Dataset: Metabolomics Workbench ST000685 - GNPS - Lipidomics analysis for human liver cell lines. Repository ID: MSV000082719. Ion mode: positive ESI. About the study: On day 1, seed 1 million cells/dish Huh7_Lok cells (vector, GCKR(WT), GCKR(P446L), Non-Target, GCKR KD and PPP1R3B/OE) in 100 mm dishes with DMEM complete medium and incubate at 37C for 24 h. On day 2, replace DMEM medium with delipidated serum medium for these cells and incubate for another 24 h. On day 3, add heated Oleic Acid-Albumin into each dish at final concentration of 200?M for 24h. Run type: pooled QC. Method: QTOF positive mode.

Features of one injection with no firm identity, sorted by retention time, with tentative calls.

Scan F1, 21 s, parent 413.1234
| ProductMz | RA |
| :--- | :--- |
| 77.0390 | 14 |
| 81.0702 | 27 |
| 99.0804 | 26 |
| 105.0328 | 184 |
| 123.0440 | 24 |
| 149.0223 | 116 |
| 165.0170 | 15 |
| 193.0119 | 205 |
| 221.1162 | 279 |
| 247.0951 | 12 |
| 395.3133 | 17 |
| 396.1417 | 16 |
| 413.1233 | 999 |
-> Best ion formula, uncertain: C22H21O8+. Another ion of the same compound would help confirm this.
Annotated peaks: 413.1233 precursor; 247.0951 C14H15O4+; 193.0119 C9H5O5+; 165.0170 C8H5O4+; 149.0223 C8H5O3+; 123.0440 C7H7O2+; 105.0328 C7H5O+; 99.0804 C6H11O+; 81.0702 C6H9+; 77.0390 C6H5+

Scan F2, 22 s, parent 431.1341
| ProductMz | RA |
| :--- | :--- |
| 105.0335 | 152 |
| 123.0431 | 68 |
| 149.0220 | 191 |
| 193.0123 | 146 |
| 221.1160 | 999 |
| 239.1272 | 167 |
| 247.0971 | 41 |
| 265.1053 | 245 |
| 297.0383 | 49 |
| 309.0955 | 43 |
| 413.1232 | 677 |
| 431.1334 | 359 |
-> Ion C22H23O9+, likely [M+H]+ of C22H22O9; structure open.
Annotated peaks: 431.1334 precursor; 413.1232 C22H21O8+ (loss of H2O); 309.0955 C15H17O7+; 297.0383 C16H9O6+; 265.1053 C14H17O5+; 247.0971 C14H15O4+; 221.1160 C13H17O3+; 193.0123 C9H5O5+; 149.0220 C8H5O3+; 123.0431 C7H7O2+; 105.0335 C7H5O+

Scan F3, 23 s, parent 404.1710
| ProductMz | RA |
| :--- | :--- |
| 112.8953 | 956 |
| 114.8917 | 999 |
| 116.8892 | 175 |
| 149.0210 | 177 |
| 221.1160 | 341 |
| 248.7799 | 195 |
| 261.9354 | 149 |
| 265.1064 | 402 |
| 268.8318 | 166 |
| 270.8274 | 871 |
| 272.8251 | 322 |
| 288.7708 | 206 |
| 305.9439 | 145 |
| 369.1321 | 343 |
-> Precursor loses H2O + NH3 to 369.1321.

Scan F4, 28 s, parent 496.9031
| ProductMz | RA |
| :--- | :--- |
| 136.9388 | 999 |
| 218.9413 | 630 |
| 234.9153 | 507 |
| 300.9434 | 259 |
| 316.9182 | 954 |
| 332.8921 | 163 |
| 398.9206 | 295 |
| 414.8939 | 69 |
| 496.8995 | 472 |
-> Reads as inorganic or metal-containing ion.

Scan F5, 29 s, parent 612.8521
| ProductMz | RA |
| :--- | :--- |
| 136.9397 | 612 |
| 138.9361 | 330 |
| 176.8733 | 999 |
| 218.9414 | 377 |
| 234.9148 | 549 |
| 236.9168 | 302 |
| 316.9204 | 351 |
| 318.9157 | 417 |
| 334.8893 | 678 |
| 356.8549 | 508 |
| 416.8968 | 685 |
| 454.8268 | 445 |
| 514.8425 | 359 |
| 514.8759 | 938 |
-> Reads as inorganic or metal-containing ion.

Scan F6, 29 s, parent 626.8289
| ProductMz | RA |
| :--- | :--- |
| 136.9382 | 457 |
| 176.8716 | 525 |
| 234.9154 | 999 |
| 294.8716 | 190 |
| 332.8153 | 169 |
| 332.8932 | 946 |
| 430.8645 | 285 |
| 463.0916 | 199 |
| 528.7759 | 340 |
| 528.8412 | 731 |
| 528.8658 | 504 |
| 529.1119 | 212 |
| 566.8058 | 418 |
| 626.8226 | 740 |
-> Reads as inorganic or metal-containing ion.

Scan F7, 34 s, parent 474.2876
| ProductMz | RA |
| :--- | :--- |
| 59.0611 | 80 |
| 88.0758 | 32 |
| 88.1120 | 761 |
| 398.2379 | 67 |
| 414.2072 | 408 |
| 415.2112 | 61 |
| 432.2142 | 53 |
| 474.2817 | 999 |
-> Low-mass fragments fit 88.1120 C5H14N+, 59.0611 C2H7N2+.

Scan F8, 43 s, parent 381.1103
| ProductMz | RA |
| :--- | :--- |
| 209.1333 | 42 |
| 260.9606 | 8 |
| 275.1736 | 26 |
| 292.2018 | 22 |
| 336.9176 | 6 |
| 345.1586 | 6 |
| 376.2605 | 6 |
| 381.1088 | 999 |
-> Ion formula C20H22KO5+; adduct and structure open. Another ion of the same compound would help confirm this.

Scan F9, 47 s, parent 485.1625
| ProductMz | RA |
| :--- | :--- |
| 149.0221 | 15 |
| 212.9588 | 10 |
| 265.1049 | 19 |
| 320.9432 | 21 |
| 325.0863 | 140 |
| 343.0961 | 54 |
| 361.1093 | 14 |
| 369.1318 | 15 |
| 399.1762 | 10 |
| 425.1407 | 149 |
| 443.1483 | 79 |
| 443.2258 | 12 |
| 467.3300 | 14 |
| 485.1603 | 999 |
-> Precursor loses C2H2O to 443.1483, C2H4O2 to 425.1407.

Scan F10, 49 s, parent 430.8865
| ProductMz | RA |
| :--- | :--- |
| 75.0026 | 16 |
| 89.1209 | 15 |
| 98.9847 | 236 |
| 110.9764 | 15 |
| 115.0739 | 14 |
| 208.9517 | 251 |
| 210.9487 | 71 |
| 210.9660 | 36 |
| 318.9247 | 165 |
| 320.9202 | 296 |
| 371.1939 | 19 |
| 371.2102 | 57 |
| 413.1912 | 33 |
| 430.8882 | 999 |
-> Reads as inorganic or metal-containing ion.

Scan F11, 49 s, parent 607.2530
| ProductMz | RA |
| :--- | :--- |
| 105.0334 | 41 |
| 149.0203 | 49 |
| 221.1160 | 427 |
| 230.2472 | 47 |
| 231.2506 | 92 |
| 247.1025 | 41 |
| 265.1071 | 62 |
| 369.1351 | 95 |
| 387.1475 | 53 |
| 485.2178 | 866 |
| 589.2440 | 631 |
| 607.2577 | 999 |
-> Unknown.

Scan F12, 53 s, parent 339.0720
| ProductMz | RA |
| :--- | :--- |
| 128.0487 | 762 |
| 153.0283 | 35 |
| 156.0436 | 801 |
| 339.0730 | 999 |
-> Tentatively 1-[(2,4-dinitrophenyl)diazenyl]naphthalen-2-ol, O=[N+]([O-])c1ccc(N=Nc2c(O)ccc3ccccc23)c([N+](=O)[O-])c1 (C16H10N4O5, [M+H]+).
Annotated peaks: 339.0730 precursor; 156.0436 C10H6NO+; 153.0283 C6H5N2O3+; 128.0487 C9H6N+
Possible structures for C16H10N4O5 [M+H]+ (probability): 1-[(2,4-dinitrophenyl)diazenyl]naphthalen-2-ol, O=[N+]([O-])c1ccc(N=Nc2c(O)ccc3ccccc23)c([N+](=O)[O-])c1 (65%); 2-[(2,4-dinitrophenyl)diazenyl]naphthalen-1-ol, O=[N+]([O-])c1ccc(N=Nc2ccc3ccccc3c2O)c([N+](=O)[O-])c1 (4%); 1-[(2,6-dinitrophenyl)diazenyl]naphthalen-2-ol, O=[N+]([O-])c1cccc([N+](=O)[O-])c1N=Nc1c(O)ccc2ccccc12 (4%); other (27%)

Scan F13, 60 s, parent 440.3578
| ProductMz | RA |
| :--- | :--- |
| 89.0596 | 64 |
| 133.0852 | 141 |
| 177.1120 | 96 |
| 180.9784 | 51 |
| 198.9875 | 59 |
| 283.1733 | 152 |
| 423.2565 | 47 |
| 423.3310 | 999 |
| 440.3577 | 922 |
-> [M+NH4]+ of C22H46O7; a weak lead is CCCCCCCCCCOCCOCCOCCOCCOCCOCCO or something close to it.
Annotated peaks: 440.3577 precursor; 423.3310 C22H47O7+ (loss of NH3); 283.1733 C12H27O7+; 177.1120 C8H17O4+; 133.0852 C6H13O3+; 89.0596 C4H9O2+
Possible structures for C22H46O7 [M+NH4]+ (probability): CCCCCCCCCCOCCOCCOCCOCCOCCOCCO (53%); CCCCCC(CCC)COCCOCCOCCOCCOCCOCCO (4%); CCCCCCCC(C)COCCOCCOCCOCCOCCOCCO (4%); CC(C)CCCCCCCOCCOCCOCCOCCOCCOCCO (3%); other (36%)

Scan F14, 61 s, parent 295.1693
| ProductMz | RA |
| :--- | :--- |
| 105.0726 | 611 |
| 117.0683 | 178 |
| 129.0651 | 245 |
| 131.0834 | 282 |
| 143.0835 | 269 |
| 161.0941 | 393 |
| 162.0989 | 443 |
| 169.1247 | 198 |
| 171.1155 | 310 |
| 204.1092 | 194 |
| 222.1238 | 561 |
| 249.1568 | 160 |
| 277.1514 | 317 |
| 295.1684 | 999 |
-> Best ion formula, uncertain: C20H23O2+.

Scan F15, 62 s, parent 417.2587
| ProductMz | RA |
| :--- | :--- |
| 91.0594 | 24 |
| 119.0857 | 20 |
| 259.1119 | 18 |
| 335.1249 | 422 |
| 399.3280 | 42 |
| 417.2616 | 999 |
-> Best ion formula, uncertain: C20H42KO6+. Another ion of the same compound would help confirm this.

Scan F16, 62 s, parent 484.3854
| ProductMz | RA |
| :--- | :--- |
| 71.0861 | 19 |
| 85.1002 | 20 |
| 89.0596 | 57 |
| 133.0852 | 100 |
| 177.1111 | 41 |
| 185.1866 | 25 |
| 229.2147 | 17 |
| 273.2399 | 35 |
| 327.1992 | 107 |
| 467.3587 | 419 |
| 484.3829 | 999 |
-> [M+NH4]+ of C24H50O8; a weak lead is CCCCCCCCCCOCCOCCOCCOCCOCCOCCOCCO or something close to it.
Annotated peaks: 484.3829 precursor; 467.3587 C24H51O8+ (loss of NH3); 327.1992 C14H31O8+; 229.2147 C14H29O2+; 177.1111 C8H17O4+; 133.0852 C6H13O3+; 89.0596 C4H9O2+; 85.1002 C6H13+; 71.0861 C5H11+
Possible structures for C24H50O8 [M+NH4]+ (probability): CCCCCCCCCCOCCOCCOCCOCCOCCOCCOCCO (57%); CC(C)CCCCCCCOCCOCCOCCOCCOCCOCCOCCO (6%); other (37%)

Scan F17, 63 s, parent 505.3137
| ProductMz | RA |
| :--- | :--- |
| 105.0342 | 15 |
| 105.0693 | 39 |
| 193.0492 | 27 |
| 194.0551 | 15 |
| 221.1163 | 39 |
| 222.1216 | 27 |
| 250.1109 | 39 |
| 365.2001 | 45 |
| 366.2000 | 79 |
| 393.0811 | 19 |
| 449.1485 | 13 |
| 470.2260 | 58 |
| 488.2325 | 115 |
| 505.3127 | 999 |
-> Ion formula C24H50KO8+; adduct and structure open. Another ion of the same compound would help confirm this.

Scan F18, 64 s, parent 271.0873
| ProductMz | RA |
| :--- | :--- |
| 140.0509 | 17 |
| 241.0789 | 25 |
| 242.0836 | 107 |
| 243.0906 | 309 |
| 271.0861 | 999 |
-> Ion C18H11N2O+, likely [M+H]+ of C18H10N2O; structure open.
Annotated peaks: 271.0861 precursor; 243.0906 C17H11N2+ (loss of CO)
Possible structures (probability): Fascaplysin, O=C1c2ccccc2-[n+]2ccc3c([nH]c4ccccc43)c21 as [M]+ (6%); O=c1c2cccc3cccc(c32)c2nc3ccccc3n12 as [M+H]+ (5%); other (89%)

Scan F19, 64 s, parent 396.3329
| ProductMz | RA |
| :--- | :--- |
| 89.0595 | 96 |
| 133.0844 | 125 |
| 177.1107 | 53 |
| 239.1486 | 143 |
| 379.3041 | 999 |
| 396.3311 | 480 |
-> [M+NH4]+ of C20H42O6; a weak lead is 2-[2-[2-[2-(2-decoxyethoxy)ethoxy]ethoxy]ethoxy]ethanol, CCCCCCCCCCOCCOCCOCCOCCOCCO or something close to it.
Annotated peaks: 396.3311 precursor; 379.3041 C20H43O6+ (loss of NH3); 239.1486 C10H23O6+; 177.1107 C8H17O4+; 133.0844 C6H13O3+; 89.0595 C4H9O2+
Possible structures for C20H42O6 [M+NH4]+ (probability): 2-[2-[2-[2-(2-decoxyethoxy)ethoxy]ethoxy]ethoxy]ethanol, CCCCCCCCCCOCCOCCOCCOCCOCCO (35%); CC(C)CCCCCCCOCCOCCOCCOCCOCCO (11%); CCCCCCC(C)CCOCCOCCOCCOCCOCCO (5%); CCCCC(C)CCCCOCCOCCOCCOCCOCCO (5%); CCCCCCCC(C)COCCOCCOCCOCCOCCO (5%); other (39%)

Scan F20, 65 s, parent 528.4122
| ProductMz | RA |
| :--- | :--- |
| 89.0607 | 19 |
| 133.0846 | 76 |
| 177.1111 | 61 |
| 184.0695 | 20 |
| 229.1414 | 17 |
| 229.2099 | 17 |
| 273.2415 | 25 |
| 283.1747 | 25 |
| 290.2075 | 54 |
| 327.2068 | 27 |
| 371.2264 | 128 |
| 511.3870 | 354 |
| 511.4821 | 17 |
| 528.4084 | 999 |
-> [M+NH4]+ of C26H54O9; a weak lead is CCCCCCCCCCOCCOCCOCCOCCOCCOCCOCCOCCO or something close to it.
Annotated peaks: 528.4084 precursor; 511.3870 C26H55O9+ (loss of NH3); 371.2264 C16H35O9+; 283.1747 C12H27O7+; 273.2415 C16H33O3+; 229.1414 C12H21O4+; 177.1111 C8H17O4+; 133.0846 C6H13O3+; 89.0607 C4H9O2+
Possible structures for C26H54O9 [M+NH4]+ (probability): CCCCCCCCCCOCCOCCOCCOCCOCCOCCOCCOCCO (54%); CC(C)CCCCCCCOCCOCCOCCOCCOCCOCCOCCOCCO (4%); CCCCCC(CCC)COCCOCCOCCOCCOCCOCCOCCOCCO (4%); other (38%)

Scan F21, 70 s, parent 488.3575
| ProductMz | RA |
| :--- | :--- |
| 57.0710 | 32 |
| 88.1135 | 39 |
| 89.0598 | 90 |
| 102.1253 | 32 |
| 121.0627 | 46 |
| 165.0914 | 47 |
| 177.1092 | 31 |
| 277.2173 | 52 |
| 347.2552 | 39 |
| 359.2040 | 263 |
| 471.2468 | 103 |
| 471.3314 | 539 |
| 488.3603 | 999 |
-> [M+NH4]+ of C26H46O7, probably CC(C)(C)CC(C)(C)c1ccc(OCCOCCOCCOCCOCCOCCO)cc1.
Annotated peaks: 488.3603 precursor; 471.3314 C26H47O7+ (loss of NH3); 359.2040 C18H31O7+ (*c1ccc(OCCOCCOCCOCCOCCOCCO)cc1); 165.0914 C10H13O2+; 57.0710 C4H9+ (*C(C)(C)C)
Possible structures for C26H46O7 [M+NH4]+ (probability): CC(C)(C)CC(C)(C)c1ccc(OCCOCCOCCOCCOCCOCCO)cc1 (76%); other (24%)

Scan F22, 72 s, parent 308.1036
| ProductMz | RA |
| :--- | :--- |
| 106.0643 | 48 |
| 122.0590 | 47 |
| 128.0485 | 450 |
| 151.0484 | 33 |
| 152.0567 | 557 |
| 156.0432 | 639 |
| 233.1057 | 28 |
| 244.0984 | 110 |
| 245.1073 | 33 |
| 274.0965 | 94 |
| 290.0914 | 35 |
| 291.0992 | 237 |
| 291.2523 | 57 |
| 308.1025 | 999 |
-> [M+H]+ of C17H13N3O3, probably Toluidine red, Cc1ccc(N=Nc2c(O)ccc3ccccc23)c([N+](=O)[O-])c1.
Annotated peaks: 308.1025 precursor; 290.0914 C17H12N3O2+ (loss of H2O); 233.1057 C16H13N2+ (loss of CHNO3); 156.0432 C10H6NO+; 151.0484 C7H7N2O2+; 128.0485 C9H6N+; 122.0590 C7H8NO+; 106.0643 C7H8N+
Possible structures for C17H13N3O3 [M+H]+ (probability): Toluidine red, Cc1ccc(N=Nc2c(O)ccc3ccccc23)c([N+](=O)[O-])c1 (72%); 1-[(2-methyl-4-nitrophenyl)diazenyl]naphthalen-2-ol, Cc1cc([N+](=O)[O-])ccc1N=Nc1c(O)ccc2ccccc12 (4%); 1-[(3-methyl-4-nitrophenyl)diazenyl]naphthalen-2-ol, Cc1cc(N=Nc2c(O)ccc3ccccc23)ccc1[N+](=O)[O-] (4%); 1-[(4-methyl-3-nitrophenyl)diazenyl]naphthalen-2-ol, Cc1ccc(N=Nc2c(O)ccc3ccccc23)cc1[N+](=O)[O-] (3%); other (17%)

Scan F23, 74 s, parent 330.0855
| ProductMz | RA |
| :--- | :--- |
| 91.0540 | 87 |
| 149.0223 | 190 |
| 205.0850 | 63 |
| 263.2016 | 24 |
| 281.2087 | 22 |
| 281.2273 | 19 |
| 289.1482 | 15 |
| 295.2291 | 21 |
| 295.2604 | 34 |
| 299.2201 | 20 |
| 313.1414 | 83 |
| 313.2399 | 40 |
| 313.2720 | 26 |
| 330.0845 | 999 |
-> Ion formula C17H13N3NaO3+; adduct and structure open. Another ion of the same compound would help confirm this.

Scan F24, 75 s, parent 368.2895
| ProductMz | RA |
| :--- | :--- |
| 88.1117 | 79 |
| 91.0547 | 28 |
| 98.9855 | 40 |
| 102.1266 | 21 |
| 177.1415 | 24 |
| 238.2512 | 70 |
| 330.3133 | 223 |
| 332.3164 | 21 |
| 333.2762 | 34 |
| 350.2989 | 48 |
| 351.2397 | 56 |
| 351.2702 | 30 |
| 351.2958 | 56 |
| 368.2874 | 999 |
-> Low-mass fragments fit 102.1266 C6H16N+, 91.0547 C7H7+, 88.1117 C5H14N+.

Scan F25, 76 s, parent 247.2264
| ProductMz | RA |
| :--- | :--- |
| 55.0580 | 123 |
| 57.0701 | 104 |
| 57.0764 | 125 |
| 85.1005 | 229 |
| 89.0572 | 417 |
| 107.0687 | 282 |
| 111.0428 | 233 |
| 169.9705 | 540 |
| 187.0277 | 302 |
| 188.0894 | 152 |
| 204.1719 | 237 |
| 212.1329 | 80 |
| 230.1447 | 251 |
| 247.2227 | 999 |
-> Low-mass fragments fit 107.0687 C4H11O3+, 85.1005 C6H13+, 57.0701 C4H9+.

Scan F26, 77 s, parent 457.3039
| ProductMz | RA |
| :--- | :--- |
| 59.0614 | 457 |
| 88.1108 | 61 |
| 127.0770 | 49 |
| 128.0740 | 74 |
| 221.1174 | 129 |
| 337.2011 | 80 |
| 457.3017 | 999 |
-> Low-mass fragments fit 88.1108 C5H14N+, 59.0614 C2H7N2+.

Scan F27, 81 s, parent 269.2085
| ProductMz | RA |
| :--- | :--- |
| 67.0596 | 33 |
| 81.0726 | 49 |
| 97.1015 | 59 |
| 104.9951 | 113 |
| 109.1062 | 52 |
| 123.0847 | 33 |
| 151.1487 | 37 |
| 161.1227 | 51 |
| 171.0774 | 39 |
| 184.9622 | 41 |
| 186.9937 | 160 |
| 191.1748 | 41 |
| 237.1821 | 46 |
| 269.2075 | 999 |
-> Precursor loses CH4O to 237.1821.

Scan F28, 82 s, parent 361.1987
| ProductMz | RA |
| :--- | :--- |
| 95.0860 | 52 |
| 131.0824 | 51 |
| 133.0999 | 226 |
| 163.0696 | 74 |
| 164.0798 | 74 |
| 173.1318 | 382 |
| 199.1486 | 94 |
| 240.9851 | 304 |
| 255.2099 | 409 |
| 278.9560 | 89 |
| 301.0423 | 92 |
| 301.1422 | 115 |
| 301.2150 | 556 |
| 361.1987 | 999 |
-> [M+Na]+ of C19H30O5; a weak lead is Piperonyl butoxide, CCCCOCCOCCOCc1cc2c(cc1CCC)OCO2 or something close to it. Another ion of the same compound would help confirm this.
Annotated peaks: 361.1987 precursor; 301.1422 C16H22NaO4+ (loss of C3H8O); 199.1486 C15H19+; 173.1318 C13H17+; 133.0999 C10H13+; 95.0860 C7H11+

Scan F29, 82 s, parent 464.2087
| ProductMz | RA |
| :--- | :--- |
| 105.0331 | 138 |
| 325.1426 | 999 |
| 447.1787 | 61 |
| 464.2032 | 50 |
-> Best ion formula, uncertain: C27H30NO6+.
Annotated peaks: 464.2032 precursor; 447.1787 C27H27O6+ (loss of NH3); 325.1426 C20H21O4+; 105.0331 C7H5O+
